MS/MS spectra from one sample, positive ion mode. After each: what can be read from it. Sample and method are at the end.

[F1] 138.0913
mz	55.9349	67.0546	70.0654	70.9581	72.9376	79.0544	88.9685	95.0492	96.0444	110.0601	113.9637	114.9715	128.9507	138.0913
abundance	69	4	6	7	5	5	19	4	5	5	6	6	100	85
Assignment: Reads as inorganic or metal-containing ion. (p = 0.80). RT 52 s.

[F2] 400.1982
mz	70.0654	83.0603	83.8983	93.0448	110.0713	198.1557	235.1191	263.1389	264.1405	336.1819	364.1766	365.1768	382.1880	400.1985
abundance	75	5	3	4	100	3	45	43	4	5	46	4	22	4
ion	C4H8N+	C4H7N2+	-	-	C5H8N3+	-	C11H15N4O2+	C14H19N2O3+	-	C19H22N5O+	C20H22N5O2+	-	C20H24N5O3+	C20H26N5O4+ precursor
Assignment: [M+H]+ of C20H25N5O4; probably NC(Cc1cnc[nH]1)C(=O)N1CCCC1C(=O)NC(Cc1ccccc1)C(=O)O or a near isomer. (p = 0.77). RT 52 s.
Chance of each structure for C20H25N5O4 [M+H]+: NC(Cc1cnc[nH]1)C(=O)N1CCCC1C(=O)NC(Cc1ccccc1)C(=O)O 0.77 | none of these 0.23

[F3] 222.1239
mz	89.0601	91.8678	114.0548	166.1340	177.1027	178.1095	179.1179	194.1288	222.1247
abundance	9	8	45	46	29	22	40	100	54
ion	-	-	C5H8NO2+	C9H16N3+	C10H13N2O+	C10H14N2O+•	C10H15N2O+	C10H16N3O+	C11H16N3O2+ precursor
Assignment: Best ion formula, uncertain: C11H16N3O2+. (p = 0.81). RT 53 s.

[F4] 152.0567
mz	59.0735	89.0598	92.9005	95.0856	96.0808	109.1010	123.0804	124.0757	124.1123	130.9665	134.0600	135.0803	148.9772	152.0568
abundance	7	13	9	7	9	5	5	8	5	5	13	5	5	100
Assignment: Ion formula C5H6N5O+; adduct and structure open. This scan alone may not settle the call. RT 54 s.

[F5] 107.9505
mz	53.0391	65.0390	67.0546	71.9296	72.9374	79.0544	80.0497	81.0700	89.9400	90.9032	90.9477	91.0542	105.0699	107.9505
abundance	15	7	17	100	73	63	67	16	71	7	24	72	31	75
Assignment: Reads as iron adduct ion (FeH4O3+). This scan alone may not settle the call. (p = 0.95). RT 55 s.

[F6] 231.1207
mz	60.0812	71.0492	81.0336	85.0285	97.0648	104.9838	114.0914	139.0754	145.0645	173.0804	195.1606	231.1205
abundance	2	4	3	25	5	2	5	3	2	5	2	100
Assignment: Reads as inorganic or metal-containing ion. This scan alone may not settle the call. (p = 0.78). RT 56 s.

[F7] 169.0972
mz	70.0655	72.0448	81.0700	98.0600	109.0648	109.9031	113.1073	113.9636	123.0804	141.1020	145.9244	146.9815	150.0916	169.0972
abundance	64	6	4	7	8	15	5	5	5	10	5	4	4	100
ion	C4H8N+	C3H6NO+	C6H9+	C5H8NO+	C7H9O+	-	C6H13N2+	-	-	C7H13N2O+	-	-	-	C8H13N2O2+ precursor
Assignment: Tentatively Cyclo(-Ala-Pro), CC1N=C(O)C2CCCN2C1=O or a related isomer (C8H12N2O2, [M+H]+). (p = 0.52). RT 59 s.
Chance of each structure for C8H12N2O2 [M+H]+: Cyclo(-Ala-Pro), CC1N=C(O)C2CCCN2C1=O 0.44 | none of these 0.56

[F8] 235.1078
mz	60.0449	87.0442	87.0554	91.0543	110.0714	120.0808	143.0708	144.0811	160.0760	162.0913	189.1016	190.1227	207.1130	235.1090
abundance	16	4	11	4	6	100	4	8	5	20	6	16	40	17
ion	C2H6NO+	-	C3H7N2O+	-	-	C8H10N+	-	C10H10N+	C10H10NO+	C10H12NO+	C11H13N2O+	-	C11H15N2O2+	C12H15N2O3+ precursor
Assignment: Tentatively CYCLO(-PHE-SER), O=C1NC(Cc2ccccc2)C(=O)NC1CO or a related isomer (C12H14N2O3, [M+H]+). (p = 0.61). RT 60 s.
Chance of each structure: CYCLO(-PHE-SER), O=C1NC(Cc2ccccc2)C(=O)NC1CO as [M+H]+ 0.61 | Ser-phe, NC(CO)C(=O)NC(Cc1ccccc1)C(=O)O as [M+H-H2O]+ 0.06 | none of these 0.33

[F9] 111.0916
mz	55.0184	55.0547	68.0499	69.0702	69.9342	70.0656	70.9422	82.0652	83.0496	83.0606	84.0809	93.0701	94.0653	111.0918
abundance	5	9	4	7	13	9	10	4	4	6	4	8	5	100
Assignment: Ion formula C6H11N2+; adduct and structure open. RT 60 s.

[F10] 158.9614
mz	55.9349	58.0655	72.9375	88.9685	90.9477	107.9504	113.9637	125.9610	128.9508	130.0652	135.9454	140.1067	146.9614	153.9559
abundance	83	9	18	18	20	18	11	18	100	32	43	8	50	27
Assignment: Reads as inorganic or metal-containing ion. (p = 0.80). RT 65 s.

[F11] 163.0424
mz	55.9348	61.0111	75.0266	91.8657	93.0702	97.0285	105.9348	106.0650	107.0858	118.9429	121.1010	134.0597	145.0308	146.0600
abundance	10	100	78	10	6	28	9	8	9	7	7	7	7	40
ion	-	C2H5S+	C3H7S+	-	-	C5H5O2+	-	-	-	-	-	-	-	-
Assignment: Best ion formula, uncertain: C6H11O3S+. This scan alone may not settle the call. (p = 0.69). RT 71 s.
Chance of each structure for C6H10O3S [M+H]+: 5-methylsulfanyl-3-oxopentanoic acid, CSCCC(=O)CC(=O)O 0.34 | none of these 0.66

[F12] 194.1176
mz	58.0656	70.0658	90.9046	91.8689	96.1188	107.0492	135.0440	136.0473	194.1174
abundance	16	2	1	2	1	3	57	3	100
ion	C3H8N+	-	-	-	-	C7H7O+	C8H7O2+	-	C11H16NO2+ precursor
Assignment: [M]+ of C11H16NO2; best candidate, uncertain: (4-carboxyphenyl)methyl-trimethylazanium, C[N+](C)(C)Cc1ccc(C(=O)O)cc1. (p = 0.57). RT 72 s.
Chance of each structure for C11H16NO2 [M]+: (4-carboxyphenyl)methyl-trimethylazanium, C[N+](C)(C)Cc1ccc(C(=O)O)cc1 0.57 | (3-carboxyphenyl)methyl-trimethylazanium, C[N+](C)(C)Cc1cccc(C(=O)O)c1 0.06 | none of these 0.37

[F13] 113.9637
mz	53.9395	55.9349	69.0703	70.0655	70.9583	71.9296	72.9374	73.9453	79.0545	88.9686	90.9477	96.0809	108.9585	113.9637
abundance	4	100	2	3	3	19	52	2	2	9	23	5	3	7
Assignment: Reads as inorganic or metal-containing ion. (p = 0.80). RT 73 s.

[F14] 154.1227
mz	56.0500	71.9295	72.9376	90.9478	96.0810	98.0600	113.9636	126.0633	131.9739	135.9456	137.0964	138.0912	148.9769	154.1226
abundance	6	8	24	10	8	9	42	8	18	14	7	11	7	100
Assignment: Best ion formula, uncertain: C9H16NO+. RT 74 s.

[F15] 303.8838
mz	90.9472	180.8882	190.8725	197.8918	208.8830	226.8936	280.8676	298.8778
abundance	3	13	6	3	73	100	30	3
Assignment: Reads as inorganic or metal-containing ion. (p = 0.80). RT 75 s.

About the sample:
Organism or sample type: Pseudomonas psychrophila
Acquired on: Q Exactive
Preparation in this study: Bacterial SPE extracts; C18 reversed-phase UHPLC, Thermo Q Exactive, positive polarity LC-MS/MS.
Treatment: 3 mM iron added
Method: C18 RP, positive, Q Exactive
Dose: 3 mM
Project: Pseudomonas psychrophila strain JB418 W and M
Keywords: bacteria, cheese culture
